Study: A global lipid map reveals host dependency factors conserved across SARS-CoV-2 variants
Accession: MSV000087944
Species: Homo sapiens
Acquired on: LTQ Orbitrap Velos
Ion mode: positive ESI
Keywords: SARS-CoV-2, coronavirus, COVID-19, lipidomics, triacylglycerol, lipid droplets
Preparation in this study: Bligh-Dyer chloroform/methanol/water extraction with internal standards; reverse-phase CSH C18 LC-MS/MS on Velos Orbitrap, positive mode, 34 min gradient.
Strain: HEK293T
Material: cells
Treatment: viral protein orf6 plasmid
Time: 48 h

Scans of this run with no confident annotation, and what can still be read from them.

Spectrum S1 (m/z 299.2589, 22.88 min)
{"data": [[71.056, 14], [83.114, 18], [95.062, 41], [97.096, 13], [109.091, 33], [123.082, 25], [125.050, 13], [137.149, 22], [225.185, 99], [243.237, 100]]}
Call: Composition C18H35O3+; not identified further. This scan alone may not settle the call. Much of the strong signal is not assigned to this ion.

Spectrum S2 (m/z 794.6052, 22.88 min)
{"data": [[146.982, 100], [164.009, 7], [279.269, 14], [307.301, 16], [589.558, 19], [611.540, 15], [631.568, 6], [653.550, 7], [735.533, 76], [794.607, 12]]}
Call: Tentatively the lipid PC O-36:2 (C44H86NO7P, [M+Na]+).

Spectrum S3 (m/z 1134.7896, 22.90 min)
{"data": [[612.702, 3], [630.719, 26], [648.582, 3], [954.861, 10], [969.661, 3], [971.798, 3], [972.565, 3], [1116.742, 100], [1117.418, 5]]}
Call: Best ion formula, uncertain: C60H112NO18+. This scan alone may not settle the call. Much of the strong signal is not assigned to this ion.

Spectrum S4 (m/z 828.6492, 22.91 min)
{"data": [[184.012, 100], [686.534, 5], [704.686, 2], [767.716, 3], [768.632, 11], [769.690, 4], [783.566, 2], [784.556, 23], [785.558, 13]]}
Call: Best ion formula, uncertain: C47H91NO8P+. This scan alone may not settle the call.

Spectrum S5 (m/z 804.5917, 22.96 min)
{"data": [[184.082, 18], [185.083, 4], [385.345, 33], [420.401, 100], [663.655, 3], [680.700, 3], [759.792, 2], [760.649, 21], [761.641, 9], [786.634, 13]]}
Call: Composition C47H83NO7P+; not identified further. This scan alone may not settle the call. Much of the strong signal is not assigned to this ion.

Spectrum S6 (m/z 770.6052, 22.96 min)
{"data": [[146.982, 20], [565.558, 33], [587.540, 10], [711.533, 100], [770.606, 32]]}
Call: Likely formula C42H86NO7P ([M+Na]+, ion C42H86NNaO7P+). Likely class: Glycerophospholipids.

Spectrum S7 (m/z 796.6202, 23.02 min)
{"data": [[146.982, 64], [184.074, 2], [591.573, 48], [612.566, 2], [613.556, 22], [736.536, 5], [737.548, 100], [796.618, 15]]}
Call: Main product ions: 737.548 C41H79NaO7P+, 591.573 C39H75O3+, 146.982 C2H5NaO4P+. Best ion formula, uncertain: C44H88NNaO7P+. Likely class: Glycerophospholipids.

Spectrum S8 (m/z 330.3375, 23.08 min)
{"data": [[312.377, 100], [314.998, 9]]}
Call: Best ion formula, uncertain: C20H44NO2+. Much of the strong signal is not assigned to this ion.

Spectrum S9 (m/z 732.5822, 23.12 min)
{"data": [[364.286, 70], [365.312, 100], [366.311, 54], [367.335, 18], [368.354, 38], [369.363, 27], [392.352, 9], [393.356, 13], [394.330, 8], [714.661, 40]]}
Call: Best ion formula, uncertain: C41H81NO7P+. The selected precursor is its M+2 isotope peak.

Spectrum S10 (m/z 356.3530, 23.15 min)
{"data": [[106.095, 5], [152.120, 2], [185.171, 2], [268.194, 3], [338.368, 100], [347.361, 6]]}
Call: Best ion formula, uncertain: C22H46NO2+. Much of the strong signal is not assigned to this ion.

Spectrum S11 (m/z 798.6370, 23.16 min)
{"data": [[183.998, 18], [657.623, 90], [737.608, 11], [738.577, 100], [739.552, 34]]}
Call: Best ion formula, uncertain: C46H89NO7P+.

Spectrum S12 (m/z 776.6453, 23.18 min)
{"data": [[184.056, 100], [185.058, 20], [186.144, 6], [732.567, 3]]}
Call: Best ion formula, uncertain: C44H89NO7P+. The selected precursor is its M+2 isotope peak.

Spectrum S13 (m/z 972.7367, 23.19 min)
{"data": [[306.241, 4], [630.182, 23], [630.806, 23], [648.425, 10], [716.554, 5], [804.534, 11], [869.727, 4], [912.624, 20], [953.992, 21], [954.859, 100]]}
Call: Best ion formula, uncertain: C54H102NO13+. This scan alone may not settle the call. Much of the strong signal is not assigned to this ion.

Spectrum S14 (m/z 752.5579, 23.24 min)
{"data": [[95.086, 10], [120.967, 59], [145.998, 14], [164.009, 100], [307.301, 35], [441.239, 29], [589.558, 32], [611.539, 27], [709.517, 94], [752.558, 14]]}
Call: Likely formula C41H80NO7P ([M+Na]+, ion C41H80NNaO7P+). Likely class: Glycerophospholipids. This scan alone may not settle the call.

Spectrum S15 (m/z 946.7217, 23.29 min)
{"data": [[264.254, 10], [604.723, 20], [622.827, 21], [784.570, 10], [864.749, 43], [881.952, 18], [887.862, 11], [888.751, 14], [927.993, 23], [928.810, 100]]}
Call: Best ion formula, uncertain: C52H100NO13+. This scan alone may not settle the call. Much of the strong signal is not assigned to this ion.

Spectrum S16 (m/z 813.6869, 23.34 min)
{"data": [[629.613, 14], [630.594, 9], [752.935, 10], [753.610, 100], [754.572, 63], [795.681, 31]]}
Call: Best ion formula, uncertain: C47H94N2O6P+. This scan alone may not settle the call.

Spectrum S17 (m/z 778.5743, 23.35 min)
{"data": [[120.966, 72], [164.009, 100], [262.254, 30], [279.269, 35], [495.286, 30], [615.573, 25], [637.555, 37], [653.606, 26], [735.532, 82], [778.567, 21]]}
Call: Likely formula C43H82NO7P ([M+Na]+, ion C43H82NNaO7P+).

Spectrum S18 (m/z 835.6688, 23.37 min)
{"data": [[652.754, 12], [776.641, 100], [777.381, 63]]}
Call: Likely the lipid SM 42:2;O2 (C47H93N2O6P, [M+Na]+). This scan alone may not settle the call.

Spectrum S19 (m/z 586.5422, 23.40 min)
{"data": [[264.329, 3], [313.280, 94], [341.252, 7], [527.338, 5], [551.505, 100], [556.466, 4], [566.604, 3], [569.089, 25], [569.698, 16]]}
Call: Best ion formula, uncertain: C35H72NO5+.

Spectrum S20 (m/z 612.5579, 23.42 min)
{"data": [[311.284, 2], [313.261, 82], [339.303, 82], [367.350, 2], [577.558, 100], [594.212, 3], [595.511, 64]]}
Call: Composition C37H74NO5+; not identified further. This scan alone may not settle the call. Much of the strong signal is not assigned to this ion.

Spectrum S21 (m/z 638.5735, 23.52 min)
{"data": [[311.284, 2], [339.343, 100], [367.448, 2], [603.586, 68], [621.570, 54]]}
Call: Best ion formula, uncertain: C39H76NO5+. This scan alone may not settle the call. Much of the strong signal is not assigned to this ion.

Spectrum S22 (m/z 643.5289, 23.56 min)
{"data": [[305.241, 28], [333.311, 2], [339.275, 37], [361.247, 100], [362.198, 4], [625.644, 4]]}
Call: Best ion formula, uncertain: C39H72NaO5+. This scan alone may not settle the call.

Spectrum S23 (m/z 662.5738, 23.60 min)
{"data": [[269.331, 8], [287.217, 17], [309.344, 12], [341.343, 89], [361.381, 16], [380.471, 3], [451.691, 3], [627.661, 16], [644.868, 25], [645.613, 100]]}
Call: Composition C41H76NO5+; not identified further. This scan alone may not settle the call. Much of the strong signal is not assigned to this ion.

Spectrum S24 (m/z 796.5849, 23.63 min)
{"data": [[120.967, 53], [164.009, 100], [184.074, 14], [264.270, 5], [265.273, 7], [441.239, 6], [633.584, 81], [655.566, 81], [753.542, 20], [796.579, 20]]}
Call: Best ion formula, uncertain: C43H84NNaO8P+. Likely class: Glycerophospholipids.

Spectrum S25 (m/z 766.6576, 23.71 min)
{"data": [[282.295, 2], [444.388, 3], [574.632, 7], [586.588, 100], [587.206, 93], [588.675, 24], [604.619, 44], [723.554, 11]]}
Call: Composition C46H88NO7+; not identified further. This scan alone may not settle the call.

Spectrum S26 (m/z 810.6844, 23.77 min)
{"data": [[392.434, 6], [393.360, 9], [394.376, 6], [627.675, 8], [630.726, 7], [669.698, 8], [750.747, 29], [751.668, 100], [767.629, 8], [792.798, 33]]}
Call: Best ion formula, uncertain: C48H92NO8+. This scan alone may not settle the call.

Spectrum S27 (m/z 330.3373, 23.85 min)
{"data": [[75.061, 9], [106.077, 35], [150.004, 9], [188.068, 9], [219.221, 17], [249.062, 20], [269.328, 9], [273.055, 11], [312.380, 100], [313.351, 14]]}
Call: Best ion formula, uncertain: C20H44NO2+. Much of the strong signal is not assigned to this ion.

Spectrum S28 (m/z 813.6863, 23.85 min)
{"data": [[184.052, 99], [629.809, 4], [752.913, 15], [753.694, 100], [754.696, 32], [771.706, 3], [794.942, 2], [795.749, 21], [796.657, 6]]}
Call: Best ion formula, uncertain: C47H94N2O6P+. This scan alone may not settle the call.

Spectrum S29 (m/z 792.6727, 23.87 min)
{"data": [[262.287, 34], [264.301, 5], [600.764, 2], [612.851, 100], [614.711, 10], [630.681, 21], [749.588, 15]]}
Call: Composition C48H90NO7+; not identified further. This scan alone may not settle the call. Much of the strong signal is not assigned to this ion.

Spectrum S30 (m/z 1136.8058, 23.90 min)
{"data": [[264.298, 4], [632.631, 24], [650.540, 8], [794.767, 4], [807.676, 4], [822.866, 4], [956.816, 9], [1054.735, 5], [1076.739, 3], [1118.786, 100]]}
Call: Best ion formula, uncertain: C60H114NO18+.

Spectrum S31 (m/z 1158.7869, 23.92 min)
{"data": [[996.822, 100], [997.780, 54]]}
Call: Best ion formula, uncertain: C60H113NNaO18+. This ion alone may not settle the call.

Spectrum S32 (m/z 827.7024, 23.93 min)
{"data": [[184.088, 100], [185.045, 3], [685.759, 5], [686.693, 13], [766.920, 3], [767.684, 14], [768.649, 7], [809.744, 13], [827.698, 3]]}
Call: Tentatively the lipid SM 43:2;O2 (C48H95N2O6P, [M+H]+). This scan alone may not settle the call.

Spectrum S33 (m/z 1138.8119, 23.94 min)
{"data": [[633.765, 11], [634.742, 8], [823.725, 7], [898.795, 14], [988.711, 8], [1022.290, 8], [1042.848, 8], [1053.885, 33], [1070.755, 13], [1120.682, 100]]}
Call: Best ion formula, uncertain: C60H114NO18+. The selected precursor is its M+2 isotope peak.

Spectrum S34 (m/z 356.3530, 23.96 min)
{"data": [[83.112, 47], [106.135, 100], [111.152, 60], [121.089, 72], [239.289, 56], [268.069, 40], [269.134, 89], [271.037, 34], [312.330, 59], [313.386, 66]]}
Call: Best ion formula, uncertain: C22H46NO2+. Much of the strong signal is not assigned to this ion.
